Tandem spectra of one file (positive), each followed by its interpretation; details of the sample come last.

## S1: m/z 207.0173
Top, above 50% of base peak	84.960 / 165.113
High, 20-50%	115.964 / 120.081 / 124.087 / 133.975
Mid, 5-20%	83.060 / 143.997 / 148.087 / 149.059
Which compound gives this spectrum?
Low-mass fragments fit 83.060 C4H7N2+. It comes off at 8.3 min.

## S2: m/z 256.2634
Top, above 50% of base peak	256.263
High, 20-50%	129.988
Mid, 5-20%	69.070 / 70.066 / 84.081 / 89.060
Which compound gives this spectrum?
Composition C16H34NO+; not identified further. It comes off at 8.3 min.

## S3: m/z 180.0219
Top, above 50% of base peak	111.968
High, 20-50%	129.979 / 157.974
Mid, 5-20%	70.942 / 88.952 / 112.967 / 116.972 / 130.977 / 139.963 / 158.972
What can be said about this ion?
Likely inorganic or metal-containing ion. Estimated probability 0.80. It comes off at 12.0 min.

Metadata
Organism or sample type: Homo sapiens
MS platform: Q Exactive
Preparation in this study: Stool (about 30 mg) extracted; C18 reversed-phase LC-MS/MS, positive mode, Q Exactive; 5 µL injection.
Sample metadata: method: C18 reversed-phase, positive mode, Q Exactive; clinical group: inflammatory bowel disease; material: feces
Title: SEED - Hyperbaric
